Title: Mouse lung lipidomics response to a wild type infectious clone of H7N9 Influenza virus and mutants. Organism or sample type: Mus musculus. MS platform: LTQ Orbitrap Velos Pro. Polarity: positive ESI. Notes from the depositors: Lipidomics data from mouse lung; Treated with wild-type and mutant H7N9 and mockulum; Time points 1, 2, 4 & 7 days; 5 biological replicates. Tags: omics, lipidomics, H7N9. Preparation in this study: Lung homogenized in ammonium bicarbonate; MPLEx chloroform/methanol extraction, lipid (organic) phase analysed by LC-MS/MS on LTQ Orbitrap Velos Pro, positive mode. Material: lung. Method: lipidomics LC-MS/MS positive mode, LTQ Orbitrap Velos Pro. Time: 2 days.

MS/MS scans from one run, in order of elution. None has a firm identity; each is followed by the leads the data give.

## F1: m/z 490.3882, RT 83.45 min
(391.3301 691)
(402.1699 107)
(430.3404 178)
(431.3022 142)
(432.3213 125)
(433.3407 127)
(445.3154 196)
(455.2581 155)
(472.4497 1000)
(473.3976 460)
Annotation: Best ion formula, uncertain: C30H52NO4+.

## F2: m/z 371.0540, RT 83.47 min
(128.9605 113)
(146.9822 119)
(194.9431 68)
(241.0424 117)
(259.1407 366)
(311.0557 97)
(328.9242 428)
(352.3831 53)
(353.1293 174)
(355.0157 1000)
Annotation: Reads as metal adduct ion. A better scan would help confirm this.

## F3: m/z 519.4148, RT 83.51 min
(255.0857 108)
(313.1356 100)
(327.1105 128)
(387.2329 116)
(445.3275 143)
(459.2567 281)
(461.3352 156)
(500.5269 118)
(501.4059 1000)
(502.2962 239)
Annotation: Best ion formula, uncertain: C31H55N2O4+.

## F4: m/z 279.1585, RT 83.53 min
(95.0857 236) (C7H11+)
(109.1012 243) (C8H13+)
(116.9682 163)
(121.1013 165) (C9H13+)
(123.0802 242) (C8H11O+)
(123.1170 244) (C9H15+)
(137.0961 329) (C9H13O+)
(149.0233 1000) (C8H5O3+)
(261.1781 171)
(261.2191 272)
Annotation: C16H23O4+; most likely C16H22O4 as [M+H]+. No structure assigned.
Possible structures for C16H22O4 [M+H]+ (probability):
20% Dibutyl phthalate, CCCCOC(=O)c1ccccc1C(=O)OCCCC
7% Diisobutyl phthalate, CC(C)COC(=O)c1ccccc1C(=O)OCC(C)C
5% MEHP, CCCCC(CC)COC(=O)c1ccccc1C(=O)O
5% Octyl hydrogen phthalate, CCCCCCCCOC(=O)c1ccccc1C(=O)O
63% other

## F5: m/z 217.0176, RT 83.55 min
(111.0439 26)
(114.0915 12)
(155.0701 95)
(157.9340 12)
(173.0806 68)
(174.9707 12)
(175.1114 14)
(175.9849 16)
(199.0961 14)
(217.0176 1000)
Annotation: Precursor loses C3H6 to 174.9707. By mass alone: 111.0439 C6H7O2+. Formula: undetermined. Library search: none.

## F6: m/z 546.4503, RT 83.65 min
(447.3855 1000) (C32H49N+•)
(469.3357 21)
(472.3980 20)
(486.3735 76)
(488.1782 37)
(510.3278 39)
(511.3869 32)
(527.5112 29)
(528.4751 217)
(529.4872 316)
Annotation: Best ion formula, uncertain: C34H60NO4+. A better scan would help confirm this.

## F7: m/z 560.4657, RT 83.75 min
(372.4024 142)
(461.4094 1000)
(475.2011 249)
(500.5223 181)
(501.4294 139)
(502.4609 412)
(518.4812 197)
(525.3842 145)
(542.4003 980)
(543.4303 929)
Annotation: Best ion formula, uncertain: C35H62NO4+. A better scan would help confirm this.

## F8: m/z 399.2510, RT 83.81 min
(98.9841 164) (H4O4P+)
(101.0596 149) (C5H9O2+)
(101.0961 178) (C6H13O+)
(111.0440 205) (C6H7O2+)
(129.0546 151) (C6H9O3+)
(143.0101 269) (C2H8O5P+)
(193.0834 106)
(199.0726 1000) (C6H16O5P+)
(267.1203 203)
(299.1618 141) (C12H28O6P+)
Annotation: Likely Tri(butoxyethyl)phosphate, CCCCOCCOP(=O)(OCCOCCCC)OCCOCCCC or a close isomer (C18H39O7P, [M+H]+). Class: Organic phosphoric acids and derivatives.
Possible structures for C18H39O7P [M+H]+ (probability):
40% Tri(butoxyethyl)phosphate, CCCCOCCOP(=O)(OCCOCCCC)OCCOCCCC
60% other

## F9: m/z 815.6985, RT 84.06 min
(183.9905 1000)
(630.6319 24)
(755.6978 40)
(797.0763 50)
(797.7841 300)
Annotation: Best ion formula, uncertain: C47H96N2O6P+. A better scan would help confirm this.

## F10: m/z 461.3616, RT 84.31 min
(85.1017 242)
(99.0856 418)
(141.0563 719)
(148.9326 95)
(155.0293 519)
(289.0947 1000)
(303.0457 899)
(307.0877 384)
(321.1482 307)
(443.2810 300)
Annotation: Ion formula C29H49O4+; adduct and structure open. A better scan would help confirm this. Some main peaks are unassigned, so the spectrum may be mixed.

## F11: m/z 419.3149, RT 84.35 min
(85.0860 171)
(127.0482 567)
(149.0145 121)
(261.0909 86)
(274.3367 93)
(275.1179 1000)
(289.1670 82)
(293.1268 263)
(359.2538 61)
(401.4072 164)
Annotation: Best ion formula, uncertain: C26H43O4+. A better scan would help confirm this. Some main peaks are unassigned, so the spectrum may be mixed.

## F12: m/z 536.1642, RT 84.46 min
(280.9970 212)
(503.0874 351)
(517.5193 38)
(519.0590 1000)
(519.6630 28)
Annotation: Reads as siloxane background ion. A better scan would help confirm this.

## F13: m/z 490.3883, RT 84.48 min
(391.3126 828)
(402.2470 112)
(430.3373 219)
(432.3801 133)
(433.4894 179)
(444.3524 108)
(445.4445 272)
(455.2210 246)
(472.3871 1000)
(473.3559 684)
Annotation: Best ion formula, uncertain: C30H52NO4+.

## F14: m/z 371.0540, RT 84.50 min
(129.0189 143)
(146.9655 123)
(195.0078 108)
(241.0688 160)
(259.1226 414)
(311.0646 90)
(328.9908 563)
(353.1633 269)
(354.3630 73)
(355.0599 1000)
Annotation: Reads as metal adduct ion. A better scan would help confirm this.

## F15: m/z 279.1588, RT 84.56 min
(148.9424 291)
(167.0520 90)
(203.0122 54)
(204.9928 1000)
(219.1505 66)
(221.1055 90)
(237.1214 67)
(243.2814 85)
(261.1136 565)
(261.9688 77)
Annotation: Ion formula C16H23O4+; adduct and structure open. A better scan would help confirm this. Some main peaks are unassigned, so the spectrum may be mixed.

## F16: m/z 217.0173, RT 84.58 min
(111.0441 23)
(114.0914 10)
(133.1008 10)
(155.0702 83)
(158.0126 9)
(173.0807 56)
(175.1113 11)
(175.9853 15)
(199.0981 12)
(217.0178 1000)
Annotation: By mass alone: 111.0441 C6H7O2+. Formula: undetermined. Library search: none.

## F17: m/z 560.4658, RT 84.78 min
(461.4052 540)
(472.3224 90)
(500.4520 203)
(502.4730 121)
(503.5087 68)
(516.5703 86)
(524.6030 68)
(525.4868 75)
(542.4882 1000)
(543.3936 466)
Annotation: Ion formula C35H62NO4+; adduct and structure open. A better scan would help confirm this.

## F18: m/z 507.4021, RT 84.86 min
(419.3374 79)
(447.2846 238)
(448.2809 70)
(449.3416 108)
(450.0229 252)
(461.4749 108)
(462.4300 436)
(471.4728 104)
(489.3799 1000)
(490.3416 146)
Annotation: Best ion formula, uncertain: C31H55O5+. A better scan would help confirm this. Some main peaks are unassigned, so the spectrum may be mixed.

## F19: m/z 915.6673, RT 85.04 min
(469.3310 1000) (C30H45O4+)
(529.4927 28)
(785.6300 35)
(830.7362 28)
(841.6508 30)
(855.7039 71)
(857.4326 28)
(896.7889 40)
(897.8251 165)
(898.7952 38)
Annotation: Best ion formula, uncertain: C56H92NaO8+.

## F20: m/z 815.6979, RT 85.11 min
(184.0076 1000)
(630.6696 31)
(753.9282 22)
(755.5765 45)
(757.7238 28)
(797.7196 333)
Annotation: Best ion formula, uncertain: C47H96N2O6P+.

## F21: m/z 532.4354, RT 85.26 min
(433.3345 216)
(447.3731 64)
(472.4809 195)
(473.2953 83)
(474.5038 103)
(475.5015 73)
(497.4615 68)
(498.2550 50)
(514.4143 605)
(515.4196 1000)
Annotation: Best ion formula, uncertain: C33H58NO4+. A better scan would help confirm this. Some main peaks are unassigned, so the spectrum may be mixed.

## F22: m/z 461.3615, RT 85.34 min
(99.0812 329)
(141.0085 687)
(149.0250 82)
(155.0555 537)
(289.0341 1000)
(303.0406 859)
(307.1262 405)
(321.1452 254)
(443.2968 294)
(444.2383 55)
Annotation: Ion formula C29H49O4+; adduct and structure open. A better scan would help confirm this. Some main peaks are unassigned, so the spectrum may be mixed.

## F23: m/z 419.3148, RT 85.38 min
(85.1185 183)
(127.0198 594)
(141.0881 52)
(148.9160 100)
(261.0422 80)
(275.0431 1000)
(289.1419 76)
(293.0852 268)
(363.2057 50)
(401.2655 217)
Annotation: Best ion formula, uncertain: C26H43O4+. A better scan would help confirm this. Some main peaks are unassigned, so the spectrum may be mixed.

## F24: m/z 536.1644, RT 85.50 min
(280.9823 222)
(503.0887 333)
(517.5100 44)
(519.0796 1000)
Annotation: Reads as siloxane background ion. A better scan would help confirm this.

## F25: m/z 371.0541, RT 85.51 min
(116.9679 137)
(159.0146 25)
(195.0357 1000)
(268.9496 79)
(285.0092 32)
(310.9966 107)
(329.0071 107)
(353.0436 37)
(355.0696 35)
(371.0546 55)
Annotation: Reads as metal adduct ion. A better scan would help confirm this.

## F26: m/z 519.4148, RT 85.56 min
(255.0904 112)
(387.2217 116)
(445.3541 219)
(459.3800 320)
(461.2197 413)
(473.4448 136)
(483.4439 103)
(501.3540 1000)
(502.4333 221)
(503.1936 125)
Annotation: Best ion formula, uncertain: C31H55N2O4+. A better scan would help confirm this.

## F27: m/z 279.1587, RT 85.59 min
(95.0854 172) (C7H11+)
(109.1013 296) (C8H13+)
(116.9681 148)
(121.1011 213) (C9H13+)
(123.0807 191) (C8H11O+)
(123.1167 154) (C9H15+)
(135.1172 148) (C10H15+)
(137.0959 296) (C9H13O+)
(149.0231 1000) (C8H5O3+)
(261.2199 268)
Annotation: Tentatively Dibutyl phthalate, CCCCOC(=O)c1ccccc1C(=O)OCCCC or a related isomer (C16H22O4, [M+H]+). Class: Benzene and substituted derivatives.
Possible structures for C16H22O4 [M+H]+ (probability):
27% Dibutyl phthalate, CCCCOC(=O)c1ccccc1C(=O)OCCCC
11% Butyl isobutyl phthalate, CCCCOC(=O)c1ccccc1C(=O)OCC(C)C
62% other

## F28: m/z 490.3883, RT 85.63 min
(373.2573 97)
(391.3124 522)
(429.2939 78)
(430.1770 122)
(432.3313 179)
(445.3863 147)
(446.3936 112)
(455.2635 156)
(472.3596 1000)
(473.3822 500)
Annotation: Best ion formula, uncertain: C30H52NO4+.

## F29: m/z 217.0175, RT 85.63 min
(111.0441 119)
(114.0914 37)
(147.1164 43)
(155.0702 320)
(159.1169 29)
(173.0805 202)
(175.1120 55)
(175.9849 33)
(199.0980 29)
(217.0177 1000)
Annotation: By mass alone: 111.0441 C6H7O2+. Formula: undetermined. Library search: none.

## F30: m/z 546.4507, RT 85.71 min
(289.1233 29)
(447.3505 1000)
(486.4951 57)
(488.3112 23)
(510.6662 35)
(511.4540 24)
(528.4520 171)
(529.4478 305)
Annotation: Best ion formula, uncertain: C34H60NO4+. A better scan would help confirm this.
